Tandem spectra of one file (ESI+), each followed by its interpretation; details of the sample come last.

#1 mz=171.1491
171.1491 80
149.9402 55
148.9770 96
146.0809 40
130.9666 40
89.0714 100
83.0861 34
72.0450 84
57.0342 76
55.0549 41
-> Ion C9H19N2O+, likely [M+H]+ of C9H18N2O; structure open. Retention time: 3.5 min.

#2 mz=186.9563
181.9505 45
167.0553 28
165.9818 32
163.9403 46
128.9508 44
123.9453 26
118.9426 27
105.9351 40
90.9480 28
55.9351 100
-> Reads as inorganic or metal-containing ion. Retention time: 3.5 min.

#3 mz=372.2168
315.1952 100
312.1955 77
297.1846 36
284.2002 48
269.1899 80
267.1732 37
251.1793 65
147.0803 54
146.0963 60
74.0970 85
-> Best ion formula, uncertain: C22H30NO4+. Retention time: 3.5 min.
Peak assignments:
- 74.0970: C4H12N+
- 146.0963: C10H12N+
- 147.0803: C10H11O+
- 251.1793: C19H23+
- 269.1899: C19H25O+
- 284.2002: C19H26NO+ (loss of C3H4O3)
- 297.1846: C20H25O2+ (loss of C2H5NO2)
- 312.1955: C20H26NO2+ (loss of C2H4O2)
- 315.1952: C20H27O3+ (loss of C2H3NO)

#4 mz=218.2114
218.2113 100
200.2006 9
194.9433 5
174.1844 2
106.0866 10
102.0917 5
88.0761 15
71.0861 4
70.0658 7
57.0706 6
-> Tentatively 2-[2-hydroxyethyl(octyl)amino]ethanol, CCCCCCCCN(CCO)CCO (C12H27NO2, [M+H]+). Class: Organonitrogen compounds. Retention time: 3.5 min.
Peak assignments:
- 57.0706: C4H9+
- 70.0658: C4H8N+
- 71.0861: C5H11+
- 88.0761: C4H10NO+
- 102.0917: C5H12NO+
- 106.0866: C4H12NO2+
- 174.1844: C10H24NO+ (loss of C2H4O)
- 200.2006: C12H26NO+ (loss of H2O)
- 218.2113: C12H28NO2+ precursor
Ranked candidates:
- 2-[2-hydroxyethyl(octyl)amino]ethanol, CCCCCCCCN(CCO)CCO as [M+H]+: 0.56
- Dodecanoic acid, CCCCCCCCCCCC(=O)O as [M+NH4]+: 0.07
- something else: 0.37

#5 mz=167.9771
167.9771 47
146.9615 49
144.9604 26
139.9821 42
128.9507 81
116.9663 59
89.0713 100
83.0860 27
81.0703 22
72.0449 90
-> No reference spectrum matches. No formula scored well. Precursor loses CO to 139.9821. Retention time: 3.5 min.

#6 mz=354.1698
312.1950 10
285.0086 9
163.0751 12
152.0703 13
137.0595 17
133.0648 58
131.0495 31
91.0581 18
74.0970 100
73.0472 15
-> Best ion formula, uncertain: C21H24NO4+. Retention time: 3.5 min.
Peak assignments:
- 74.0970: C4H12N+
- 131.0495: C9H7O+
- 133.0648: C9H9O+
- 137.0595: C8H9O2+
- 152.0703: C8H10NO2+
- 163.0751: C10H11O2+

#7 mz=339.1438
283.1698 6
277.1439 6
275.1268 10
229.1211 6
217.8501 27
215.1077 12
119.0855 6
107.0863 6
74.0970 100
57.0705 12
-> Composition C17H23O7+; not identified further. A better scan would help confirm this. Some main peaks are unassigned, so the spectrum may be mixed. Retention time: 3.5 min.

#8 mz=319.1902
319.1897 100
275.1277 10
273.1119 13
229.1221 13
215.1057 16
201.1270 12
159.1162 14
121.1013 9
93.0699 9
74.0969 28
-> Best ion formula, uncertain: C19H27O4+. Retention time: 3.5 min.
Peak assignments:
- 93.0699: C7H9+
- 201.1270: C14H17O+
- 229.1221: C15H17O2+ (loss of C4H10O2)
- 275.1277: C16H19O4+ (loss of C3H8)
- 319.1897: C19H27O4+ precursor

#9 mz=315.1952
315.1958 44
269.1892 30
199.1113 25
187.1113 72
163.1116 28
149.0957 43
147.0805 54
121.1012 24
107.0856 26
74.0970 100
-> Composition C20H27O3+; not identified further. Class: Prenol lipids. May be an in-source fragment. Retention time: 3.5 min.
Peak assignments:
- 107.0856: C8H11+
- 147.0805: C10H11O+
- 149.0957: C10H13O+
- 163.1116: C11H15O+
- 187.1113: C13H15O+
- 199.1113: C14H15O+
- 269.1892: C19H25O+ (loss of CH2O2)
- 315.1958: C20H27O3+ precursor

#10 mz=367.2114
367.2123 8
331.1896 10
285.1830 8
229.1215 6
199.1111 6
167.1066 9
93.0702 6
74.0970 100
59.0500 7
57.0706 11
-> Composition C20H31O6+; not identified further. Another ion of the same compound would help confirm this. Some main peaks are unassigned, so the spectrum may be mixed. Retention time: 3.6 min.

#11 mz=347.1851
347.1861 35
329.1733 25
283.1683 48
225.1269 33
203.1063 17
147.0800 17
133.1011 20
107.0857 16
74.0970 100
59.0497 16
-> Composition C20H27O5+; not identified further. Retention time: 3.6 min.
Peak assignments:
- 59.0497: C3H7O+
- 107.0857: C8H11+
- 147.0800: C10H11O+
- 203.1063: C13H15O2+
- 225.1269: C16H17O+
- 347.1861: C20H27O5+ precursor

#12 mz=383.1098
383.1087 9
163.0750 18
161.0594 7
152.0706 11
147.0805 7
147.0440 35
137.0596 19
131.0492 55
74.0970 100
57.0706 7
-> Best ion formula, uncertain: C19H20NaO7+. Another ion of the same compound would help confirm this. Retention time: 3.6 min.
Peak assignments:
- 57.0706: C4H9+
- 131.0492: C9H7O+
- 137.0596: C8H9O2+
- 147.0440: C9H7O2+
- 147.0805: C10H11O+
- 161.0594: C10H9O2+
- 163.0750: C10H11O2+
- 383.1087: C19H20NaO7+ precursor

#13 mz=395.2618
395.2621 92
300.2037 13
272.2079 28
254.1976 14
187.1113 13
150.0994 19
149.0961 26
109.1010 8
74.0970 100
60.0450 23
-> Composition C22H36NO5+; not identified further. What was isolated is the M+1 isotope of that ion. Retention time: 3.6 min.

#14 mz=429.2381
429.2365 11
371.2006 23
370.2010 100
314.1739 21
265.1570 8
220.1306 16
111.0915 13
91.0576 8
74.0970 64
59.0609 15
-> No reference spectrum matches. No formula scored well. Fragments with one fitting formula: 111.0915 C6H11N2+. Retention time: 3.6 min.

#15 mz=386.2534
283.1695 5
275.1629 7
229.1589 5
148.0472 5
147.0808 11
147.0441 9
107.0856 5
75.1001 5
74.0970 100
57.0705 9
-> Best ion formula, uncertain: C20H36NO6+. Retention time: 3.6 min.
Peak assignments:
- 57.0705: C4H9+
- 107.0856: C8H11+
- 147.0441: C9H7O2+
- 147.0808: C10H11O+
- 283.1695: C19H23O2+

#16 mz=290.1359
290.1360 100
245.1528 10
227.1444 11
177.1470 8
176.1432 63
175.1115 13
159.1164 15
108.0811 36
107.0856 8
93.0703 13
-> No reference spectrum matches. No formula scored well. Fragments with one fitting formula: 108.0811 C7H10N+, 107.0856 C8H11+, 93.0703 C7H9+. Retention time: 3.7 min.

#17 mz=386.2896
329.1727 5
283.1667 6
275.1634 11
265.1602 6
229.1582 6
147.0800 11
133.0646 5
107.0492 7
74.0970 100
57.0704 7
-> Best ion formula, uncertain: C21H40NO5+. Retention time: 3.7 min.
Peak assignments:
- 57.0704: C4H9+
- 74.0970: C4H12N+
- 107.0492: C7H7O+
- 133.0646: C9H9O+
- 147.0800: C10H11O+

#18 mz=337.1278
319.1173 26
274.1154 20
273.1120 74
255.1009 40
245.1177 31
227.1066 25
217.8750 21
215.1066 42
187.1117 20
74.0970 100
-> Ion C17H21O7+, likely [M+H]+ of C17H20O7; structure open. Retention time: 3.7 min.
Peak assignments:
- 187.1117: C13H15O+
- 215.1066: C14H15O2+
- 227.1066: C15H15O2+
- 245.1177: C15H17O3+ (loss of C2H4O4)
- 255.1009: C16H15O3+ (loss of CH6O4)
- 273.1120: C16H17O4+ (loss of CH2O2 + H2O)
- 319.1173: C17H19O6+ (loss of H2O)

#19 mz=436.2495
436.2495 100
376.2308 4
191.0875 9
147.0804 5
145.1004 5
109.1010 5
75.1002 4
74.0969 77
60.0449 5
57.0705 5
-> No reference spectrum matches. No formula scored well. Fragments with one fitting formula: 109.1010 C8H13+, 74.0969 C4H12N+, 60.0449 C2H6NO+. Retention time: 3.7 min.

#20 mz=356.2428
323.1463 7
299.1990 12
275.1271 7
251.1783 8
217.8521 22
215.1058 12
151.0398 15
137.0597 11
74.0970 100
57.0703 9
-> Best ion formula, uncertain: C19H34NO5+. Retention time: 3.7 min.
Peak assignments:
- 57.0703: C4H9+
- 137.0597: C8H9O2+
- 151.0398: C8H7O3+

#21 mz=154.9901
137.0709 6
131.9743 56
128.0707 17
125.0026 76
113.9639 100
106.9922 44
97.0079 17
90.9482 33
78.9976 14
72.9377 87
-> Probably not a sample metabolite as such: iron adduct ion, FeC4H7N2O+. Retention time: 3.7 min.

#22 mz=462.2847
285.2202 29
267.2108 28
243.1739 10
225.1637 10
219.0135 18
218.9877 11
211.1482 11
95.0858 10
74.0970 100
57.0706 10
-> Best ion formula, uncertain: C26H40NO6+. Retention time: 3.7 min.
Peak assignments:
- 57.0706: C4H9+
- 74.0970: C4H12N+
- 95.0858: C7H11+
- 211.1482: C16H19+
- 225.1637: C17H21+
- 243.1739: C17H23O+
- 267.2108: C20H27+

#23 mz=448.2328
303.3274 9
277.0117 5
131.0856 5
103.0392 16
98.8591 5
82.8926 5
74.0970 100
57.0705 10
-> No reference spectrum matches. No formula scored well. Fragments with one fitting formula: 103.0392 C4H7O3+. Retention time: 3.7 min.

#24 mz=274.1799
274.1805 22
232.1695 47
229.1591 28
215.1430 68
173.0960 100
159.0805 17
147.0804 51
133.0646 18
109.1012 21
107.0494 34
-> Ion C17H24NO2+, likely [M+H]+ of C17H23NO2; structure open. Retention time: 3.8 min.
Peak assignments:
- 107.0494: C7H7O+
- 109.1012: C8H13+
- 133.0646: C9H9O+
- 147.0804: C10H11O+
- 159.0805: C11H11O+
- 173.0960: C12H13O+
- 215.1430: C15H19O+ (loss of C2H5NO)
- 229.1591: C16H21O+ (loss of CH3NO)
- 232.1695: C15H22NO+ (loss of C2H2O)
- 274.1805: C17H24NO2+ precursor

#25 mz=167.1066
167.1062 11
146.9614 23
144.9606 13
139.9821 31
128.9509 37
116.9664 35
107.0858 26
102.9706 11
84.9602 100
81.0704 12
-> Ion C10H15O2+, likely [M+H]+ of C10H14O2; structure open. Some main peaks are unassigned, so the spectrum may be mixed. Retention time: 3.8 min.

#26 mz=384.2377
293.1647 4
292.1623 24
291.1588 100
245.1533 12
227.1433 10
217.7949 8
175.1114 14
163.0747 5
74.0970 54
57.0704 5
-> Best ion formula, uncertain: C20H34NO6+. Retention time: 3.8 min.
Peak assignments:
- 57.0704: C4H9+
- 163.0747: C10H11O2+
- 175.1114: C12H15O+
- 291.1588: C17H23O4+ (loss of C3H11NO2)

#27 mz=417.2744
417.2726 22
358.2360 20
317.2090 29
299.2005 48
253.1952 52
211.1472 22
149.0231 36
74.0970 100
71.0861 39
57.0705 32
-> Best ion formula, uncertain: C24H37N2O4+. Another ion of the same compound would help confirm this. Retention time: 3.8 min.
Peak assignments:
- 57.0705: C4H9+
- 71.0861: C5H11+
- 74.0970: C4H12N+
- 149.0231: C8H5O3+
- 253.1952: C19H25+
- 299.2005: C20H27O2+
- 417.2726: C24H37N2O4+ precursor

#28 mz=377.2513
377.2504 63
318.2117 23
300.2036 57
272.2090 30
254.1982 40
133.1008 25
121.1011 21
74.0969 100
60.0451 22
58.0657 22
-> Composition C22H34NO4+; not identified further. What was isolated is the M+1 isotope of that ion. Retention time: 3.8 min.

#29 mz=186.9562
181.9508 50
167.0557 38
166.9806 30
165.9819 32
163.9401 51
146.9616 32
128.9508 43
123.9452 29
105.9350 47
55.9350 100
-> Reads as inorganic or metal-containing ion. Retention time: 3.8 min.

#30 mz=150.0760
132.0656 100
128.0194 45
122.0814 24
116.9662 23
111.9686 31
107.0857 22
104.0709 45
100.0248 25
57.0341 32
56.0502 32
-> Ion C5H12NO4+, likely [M+H]+ of C5H11NO4; structure open. Some main peaks are unassigned, so the spectrum may be mixed. Retention time: 3.9 min.

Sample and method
Source given for the study: environmental samples
MS platform: Q Exactive HF
Preparation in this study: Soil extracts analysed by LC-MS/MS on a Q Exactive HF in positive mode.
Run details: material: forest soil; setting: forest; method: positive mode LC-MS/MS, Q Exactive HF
Title: Tuebingen Forest Soil Meta-Metabolome
